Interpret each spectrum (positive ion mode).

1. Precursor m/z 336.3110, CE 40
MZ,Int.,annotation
55.055,72.3,C4H7+
57.071,47.5,C4H9+
67.055,75.0,C5H7+
69.071,100.0,C5H9+
71.086,26.1,C5H11+
79.055,17.9,C6H7+
81.071,100.0,C6H9+
83.086,63.6,C6H11+
89.061,18.6,
91.055,19.0,C7H7+
93.071,25.8,C7H9+
95.086,92.6,C7H11+
97.102,44.4,C7H13+
107.086,19.5,C8H11+
109.102,50.2,C8H13+
111.117,17.1,C8H15+
121.102,24.2,C9H13+
123.117,27.8,C9H15+
135.117,18.4,C10H15+
151.097,21.3,C6H15O4+
301.290,45.6,
319.301,76.9,
Result: C18H42NO4+; most likely C18H38O4 as [M+NH4]+. No structure assigned. The spectrum may be mixed. tR 2.0 min.

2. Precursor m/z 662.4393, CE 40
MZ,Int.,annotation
60.081,4.5,C3H10N+
86.097,23.4,C5H12N+
125.000,21.2,C2H6O4P+
184.074,100.0,C5H15NO4P+
204.936,3.2,
301.805,4.8,
318.201,3.6,
493.862,3.3,
662.441,5.9,C34H65NO9P+ precursor
Result: Probably PS O-28:2, C34H64NO9P, as [M+H]+. tR 2.2 min.

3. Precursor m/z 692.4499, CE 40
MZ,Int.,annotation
60.082,7.5,C3H10N+
69.063,3.4,
86.043,3.2,
86.097,36.4,C5H12N+
102.943,3.1,
103.946,3.4,
125.000,18.8,C2H6O4P+
133.126,3.2,
184.074,100.0,C5H15NO4P+
301.774,7.1,
301.811,6.3,
548.239,3.5,
692.446,6.8,
Result: Ion formula probably C35H67NO10P+. tR 2.2 min.

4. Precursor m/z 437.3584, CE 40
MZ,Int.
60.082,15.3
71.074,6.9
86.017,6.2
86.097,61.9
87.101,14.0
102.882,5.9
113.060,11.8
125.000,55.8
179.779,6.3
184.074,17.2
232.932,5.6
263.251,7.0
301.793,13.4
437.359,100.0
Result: [M+H]+ of C23H50NO4P; a weak lead is 2-[hydroxy(octadecoxy)phosphoryl]oxyethyl-trimethylazanium, CCCCCCCCCCCCCCCCCCOP(=O)([O-])OCC[N+](C)(C)C or something close to it. Class: Organonitrogen compounds. What was isolated is the M+1 isotope of that ion. tR 2.2 min.

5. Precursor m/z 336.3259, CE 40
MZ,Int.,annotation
55.055,81.0,C4H7+
57.071,45.5,C4H9+
67.055,74.5,C5H7+
69.071,95.6,C5H9+
71.087,22.0,C5H11+
79.055,20.5,C6H7+
81.071,98.9,C6H9+
83.086,67.9,C6H11+
91.055,22.1,C7H7+
93.071,27.0,C7H9+
95.086,100.0,C7H11+
97.102,40.6,C7H13+
107.086,21.9,C8H11+
109.102,56.6,C8H13+
121.102,27.2,C9H13+
123.117,19.5,C9H15+
133.102,19.3,C10H13+
135.117,16.8,C10H15+
137.132,16.8,C10H17+
301.290,42.6,
319.301,87.9,C22H39O+ (NH3 lost)
336.327,69.9,C22H42NO+ precursor
Result: A weak lead: FA 22:2 amide, C22H41NO, [M+H]+. tR 2.0 min.

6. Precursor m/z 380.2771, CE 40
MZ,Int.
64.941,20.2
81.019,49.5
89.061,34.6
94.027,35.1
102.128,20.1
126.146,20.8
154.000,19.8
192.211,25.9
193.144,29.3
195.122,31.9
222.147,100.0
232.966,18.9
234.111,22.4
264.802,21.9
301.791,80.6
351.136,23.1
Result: By mass alone: 102.128 C6H16N+, 89.061 C4H9O2+. Often a marker: 89.061 (polyethylene glycol unit); isomers are possible. tR 2.2 min.

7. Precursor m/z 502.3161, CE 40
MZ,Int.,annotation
55.055,7.6,C4H7+
57.035,6.2,C3H5O+
57.071,12.7,C4H9+
67.055,7.8,C5H7+
69.071,9.1,C5H9+
79.055,8.1,C6H7+
81.071,12.4,C6H9+
85.029,6.3,C4H5O2+
85.066,14.1,C5H9O+
91.055,23.9,C7H7+ benzyl/tropylium
93.071,5.3,C7H9+
105.071,7.5,C8H9+
111.081,9.6,C7H11O+
127.076,10.9,C7H11O2+
133.101,100.0,C10H13+
149.096,32.8,C10H13O+
153.092,7.8,C9H13O2+
171.102,15.2,C9H15O3+
180.804,3.9,
189.113,13.5,C9H17O4+
301.793,5.9,
337.206,4.0,
Result: [M+NH4]+ of C29H40O6, probably CCCc1ccc(C2OC(C(O)CO)C3OC(c4ccc(CCC)cc4)OC(CCC)C3O2)cc1. tR 2.0 min.
Ranked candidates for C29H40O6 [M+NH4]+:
CCCc1ccc(C2OC(C(O)CO)C3OC(c4ccc(CCC)cc4)OC(CCC)C3O2)cc1: 79%
something else: 21%

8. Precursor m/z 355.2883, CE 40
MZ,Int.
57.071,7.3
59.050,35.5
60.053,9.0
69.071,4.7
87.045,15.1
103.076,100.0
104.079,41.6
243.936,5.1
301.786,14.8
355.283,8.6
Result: C17H40NO6+; most likely C17H36O6 as [M+NH4]+. No structure assigned. What was isolated is the M+1 isotope of that ion. tR 2.1 min.

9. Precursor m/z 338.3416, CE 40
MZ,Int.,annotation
55.055,42.1,C4H7+
57.071,36.1,C4H9+
63.921,11.2,
67.055,12.9,C5H7+
69.071,51.6,C5H9+
71.087,17.3,C5H11+
81.071,25.0,C6H9+
83.086,50.0,C6H11+
93.071,11.5,C7H9+
95.086,20.3,C7H11+
97.102,24.2,C7H13+
100.077,12.2,C5H10NO+
109.102,19.3,C8H13+
111.118,22.8,C8H15+
121.102,12.7,C9H13+
135.118,18.9,C10H15+
198.989,11.1,
301.802,20.4,
303.307,16.1,C22H39+ (H2O + NH3 lost)
321.315,38.8,
323.891,12.5,
338.342,100.0,C22H44NO+ precursor
Result: Probably FA 22:1 amide, C22H43NO, as [M+H]+. tR 2.4 min.

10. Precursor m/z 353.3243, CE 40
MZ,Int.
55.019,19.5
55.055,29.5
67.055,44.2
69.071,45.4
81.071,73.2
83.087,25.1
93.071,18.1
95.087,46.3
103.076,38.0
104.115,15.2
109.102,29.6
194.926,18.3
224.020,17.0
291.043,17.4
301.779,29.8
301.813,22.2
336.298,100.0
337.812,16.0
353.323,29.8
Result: The ion is C22H42NO2+. What was isolated is the M+1 isotope of that ion. tR 2.4 min.

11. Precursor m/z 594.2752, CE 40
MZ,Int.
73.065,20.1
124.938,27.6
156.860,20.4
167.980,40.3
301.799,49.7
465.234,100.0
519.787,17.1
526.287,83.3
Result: Mass differences fit C5H7NO3 to 465.234. By mass alone: 73.065 C4H9O+. tR 2.4 min.

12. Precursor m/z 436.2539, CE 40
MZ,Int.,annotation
60.082,7.2,
69.034,10.5,C4H5O+
71.074,6.1,
86.097,25.1,
113.060,100.0,C6H9O2+
125.001,26.4,
184.074,16.0,C9H12O4+•
229.166,4.7,
301.785,15.7,
Result: The ion is C20H38NO9+. A better scan would help confirm this. The spectrum may be mixed. tR 2.3 min.

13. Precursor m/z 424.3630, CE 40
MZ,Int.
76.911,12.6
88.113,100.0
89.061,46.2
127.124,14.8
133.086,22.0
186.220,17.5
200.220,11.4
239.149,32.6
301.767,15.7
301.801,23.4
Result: Ion formula probably C22H50NO6+. A better scan would help confirm this. tR 2.4 min.

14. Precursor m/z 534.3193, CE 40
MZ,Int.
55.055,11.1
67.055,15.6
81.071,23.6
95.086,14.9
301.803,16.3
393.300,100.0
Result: The ion is C26H49NO8P+. tR 2.1 min.

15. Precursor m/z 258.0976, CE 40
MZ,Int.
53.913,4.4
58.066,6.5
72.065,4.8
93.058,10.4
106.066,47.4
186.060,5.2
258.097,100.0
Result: By mass alone: 106.066 C7H8N+. Candidate ion formulas, none certain: C11H16NO6+, score 0.41. tR 2.2 min.

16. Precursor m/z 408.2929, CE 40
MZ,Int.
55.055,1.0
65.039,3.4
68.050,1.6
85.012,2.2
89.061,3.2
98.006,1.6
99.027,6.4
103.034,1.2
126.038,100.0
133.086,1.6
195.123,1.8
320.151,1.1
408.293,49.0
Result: Candidate ion formulas, none certain: C24H42NO2S+, score 0.34. tR 2.2 min.

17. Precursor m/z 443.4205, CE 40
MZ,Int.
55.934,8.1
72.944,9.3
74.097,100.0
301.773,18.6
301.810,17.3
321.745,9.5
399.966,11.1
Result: By mass alone: 74.097 C4H12N+. Candidate ion formulas, none certain: C26H55N2O3+, score 0.36. tR 2.1 min.

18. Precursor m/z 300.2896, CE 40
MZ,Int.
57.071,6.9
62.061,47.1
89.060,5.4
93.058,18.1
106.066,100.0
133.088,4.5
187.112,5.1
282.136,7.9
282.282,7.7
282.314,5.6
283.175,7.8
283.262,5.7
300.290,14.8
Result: The ion is C18H38NO2+. The spectrum may be mixed. tR 2.3 min.

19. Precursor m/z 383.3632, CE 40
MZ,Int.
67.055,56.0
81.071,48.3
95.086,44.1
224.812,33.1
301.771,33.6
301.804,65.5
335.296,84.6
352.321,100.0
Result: Ion formula probably C23H47N2O2+. The call may need more than this one scan. tR 2.1 min.

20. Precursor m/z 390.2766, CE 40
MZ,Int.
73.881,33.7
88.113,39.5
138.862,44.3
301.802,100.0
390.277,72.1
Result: The ion is C22H41KNO2+. Another ion of the same compound would help confirm this. Some main peaks are unassigned, so the spectrum may be mixed. tR 2.1 min.

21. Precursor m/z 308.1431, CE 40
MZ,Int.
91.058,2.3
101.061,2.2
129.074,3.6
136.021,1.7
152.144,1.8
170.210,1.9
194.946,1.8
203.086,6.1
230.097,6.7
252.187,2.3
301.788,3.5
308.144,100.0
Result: Mass differences fit C6H6 to 230.097. By mass alone: 152.144 C10H18N+, 101.061 C5H9O2+. Candidate ion formulas, none certain: C15H22N3O2S+, score 0.37. tR 2.4 min.

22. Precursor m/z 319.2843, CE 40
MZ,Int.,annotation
55.055,11.3,C4H7+
57.071,72.9,C4H9+
67.055,57.2,C5H7+
69.071,19.2,C5H9+
71.087,28.4,C5H11+
79.055,12.5,C6H7+
81.071,64.9,C6H9+
83.086,10.9,C6H11+
85.102,15.9,C6H13+
89.060,100.0,
93.071,9.3,C7H9+
95.086,60.5,C7H11+
107.086,9.7,C8H11+
109.102,24.6,C8H13+
121.102,7.5,C9H13+
123.118,12.5,C9H15+
133.087,28.8,
133.101,6.9,C10H13+
137.133,7.7,C10H17+
151.097,37.4,C6H15O4+
301.290,17.1,
301.783,14.1,
Result: Likely Triethylene Glycol Monododecyl Ether, CCCCCCCCCCCCOCCOCCOCCO or a close isomer (C18H38O4, [M+H]+). tR 2.0 min.
Ranked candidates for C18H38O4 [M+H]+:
Triethylene Glycol Monododecyl Ether, CCCCCCCCCCCCOCCOCCOCCO: 77%
something else: 23%

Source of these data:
Source: Homo sapiens; Rickettsia parkeri
Mass spectrometer: Thermo Q Exactive HF hybrid Orbitrap
Material: A549 cells
Strain: A549
Treatment: Rickettsia parkeri infection
Time: 4 days
Data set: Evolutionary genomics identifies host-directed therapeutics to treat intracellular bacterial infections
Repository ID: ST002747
